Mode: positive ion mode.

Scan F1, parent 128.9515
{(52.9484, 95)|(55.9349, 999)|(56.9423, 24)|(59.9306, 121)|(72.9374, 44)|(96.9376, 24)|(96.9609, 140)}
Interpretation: Reads as inorganic or metal-containing ion.

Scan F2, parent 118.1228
{(42.0339, 21)|(44.0503, 396) = C2H6N+ (loss of C4H10O)|(45.0341, 200) = C2H5O+ (loss of C4H11N)|(46.0652, 41) = C2H8N+ (loss of C4H8O)|(55.9353, 50)|(58.0654, 896) = C3H8N+ (loss of C3H8O)|(59.0733, 999)|(59.9301, 23)|(67.9343, 28)|(70.0644, 26)|(71.9293, 62)|(72.0812, 256) = C4H10N+ (loss of C2H6O)|(72.9365, 84)|(74.0963, 134) = C4H12N+ (loss of C2H4O)|(85.9373, 22)|(90.0925, 25)|(100.1125, 243) = C6H14N+ (loss of H2O)|(102.0556, 24)|(118.1227, 132) = C6H16NO+ precursor}
Interpretation: Likely N,N-Diethylethanolamine, CCN(CC)CCO (C6H15NO, [M+H]+).
Candidates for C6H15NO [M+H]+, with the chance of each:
- N,N-Diethylethanolamine, CCN(CC)CCO, p=0.80
- something else, p=0.20

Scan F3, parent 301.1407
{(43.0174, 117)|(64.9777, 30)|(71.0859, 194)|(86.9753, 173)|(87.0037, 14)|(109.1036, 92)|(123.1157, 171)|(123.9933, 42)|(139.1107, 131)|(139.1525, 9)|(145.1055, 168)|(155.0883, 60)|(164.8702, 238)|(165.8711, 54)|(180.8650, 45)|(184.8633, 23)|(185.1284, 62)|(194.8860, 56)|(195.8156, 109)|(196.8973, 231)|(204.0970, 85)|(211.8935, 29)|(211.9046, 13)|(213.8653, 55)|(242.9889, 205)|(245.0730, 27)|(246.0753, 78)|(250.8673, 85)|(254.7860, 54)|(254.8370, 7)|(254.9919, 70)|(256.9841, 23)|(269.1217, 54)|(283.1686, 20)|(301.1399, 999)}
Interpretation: Tentative composition C16H22NaO4+.

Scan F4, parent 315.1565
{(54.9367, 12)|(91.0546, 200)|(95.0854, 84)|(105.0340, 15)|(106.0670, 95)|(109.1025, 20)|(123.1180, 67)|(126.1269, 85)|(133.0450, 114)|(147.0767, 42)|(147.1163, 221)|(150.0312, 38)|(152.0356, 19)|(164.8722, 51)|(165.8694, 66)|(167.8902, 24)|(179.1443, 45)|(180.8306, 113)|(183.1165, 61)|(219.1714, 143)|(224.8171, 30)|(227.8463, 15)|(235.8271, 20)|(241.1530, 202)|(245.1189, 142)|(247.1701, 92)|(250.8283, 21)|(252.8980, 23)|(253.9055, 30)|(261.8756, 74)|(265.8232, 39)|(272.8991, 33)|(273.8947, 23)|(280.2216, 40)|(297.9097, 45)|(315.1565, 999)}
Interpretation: Tentative composition C17H24NaO4+.

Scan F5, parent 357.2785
{(46.0648, 77)|(57.0705, 228) = C4H9+|(72.0807, 88)|(81.0698, 210) = C6H9+|(90.0893, 74)|(90.9768, 74)|(93.0692, 139) = C7H9+|(95.0858, 164) = C7H11+|(101.0593, 104) = C5H9O2+|(107.0855, 205) = C8H11+|(109.1005, 267) = C8H13+|(119.0843, 95) = C9H11+|(121.1010, 310) = C9H13+|(133.0853, 117)|(133.0979, 126)|(137.1305, 146)|(147.1191, 136)|(149.1336, 191)|(153.0879, 88)|(161.1316, 190) = C12H17+|(163.1457, 160)|(177.1639, 132) = C13H21+|(203.1833, 97)|(215.1784, 305) = C16H23+|(229.1958, 136) = C17H25+|(235.1660, 152)|(247.1670, 343)|(249.1858, 116) = C16H25O2+|(261.1843, 150) = C17H25O2+ (loss of C7H12)|(265.1934, 83)|(271.2107, 86)|(275.1995, 129) = C18H27O2+ (loss of C6H10)|(315.1962, 119)|(321.2537, 189)|(339.2637, 114)|(357.2767, 999) = C24H37O2+ precursor}
Interpretation: Ion formula C24H37O2+; adduct and structure open.

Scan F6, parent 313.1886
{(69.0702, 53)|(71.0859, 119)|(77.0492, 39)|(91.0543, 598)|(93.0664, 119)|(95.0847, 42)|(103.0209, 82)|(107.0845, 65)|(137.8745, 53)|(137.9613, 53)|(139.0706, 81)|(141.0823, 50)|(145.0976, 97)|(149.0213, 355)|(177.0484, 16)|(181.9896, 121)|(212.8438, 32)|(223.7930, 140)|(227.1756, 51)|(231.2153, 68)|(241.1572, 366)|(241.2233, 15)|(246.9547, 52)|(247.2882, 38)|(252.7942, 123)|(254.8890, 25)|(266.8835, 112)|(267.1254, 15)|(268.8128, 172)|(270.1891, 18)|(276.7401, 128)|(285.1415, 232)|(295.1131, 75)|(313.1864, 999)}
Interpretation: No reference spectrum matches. Formula: undetermined. By mass alone: 107.0845 C8H11+, 95.0847 C7H11+, 91.0543 C7H7+, 71.0859 C5H11+, 69.0702 C5H9+. Possible markers: 91.0543 (benzyl or tropylium).

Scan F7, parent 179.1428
{(41.0378, 34) = C3H5+|(43.0181, 161) = C2H3O+|(57.0690, 236) = C4H9+|(67.0544, 42) = C5H7+|(71.0848, 52) = C5H11+|(79.0544, 45) = C6H7+|(81.0698, 85) = C6H9+ (loss of C6H10O)|(85.0298, 53)|(85.0667, 118)|(90.9931, 69)|(95.0868, 188)|(98.9541, 92)|(109.0633, 242)|(109.1001, 145) = C8H13+ (loss of C4H6O)|(122.0734, 377) = C8H10O+•|(123.0803, 773) = C8H11O+ (loss of C4H8)|(128.9095, 85)|(131.0491, 40)|(134.9041, 51)|(146.9173, 78)|(179.1429, 999) = C12H19O+ precursor}
Interpretation: Ion C12H19O+, likely [M+H]+ of C12H18O; structure open.

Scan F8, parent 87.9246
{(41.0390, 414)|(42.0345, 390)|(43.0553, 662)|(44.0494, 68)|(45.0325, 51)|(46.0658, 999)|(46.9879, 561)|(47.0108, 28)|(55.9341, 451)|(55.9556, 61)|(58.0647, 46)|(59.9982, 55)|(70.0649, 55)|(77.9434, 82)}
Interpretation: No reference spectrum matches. Formula: undetermined.

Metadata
Sample origin: Homo sapiens
MS platform: 6545 Q-TOF LC/MS
Project: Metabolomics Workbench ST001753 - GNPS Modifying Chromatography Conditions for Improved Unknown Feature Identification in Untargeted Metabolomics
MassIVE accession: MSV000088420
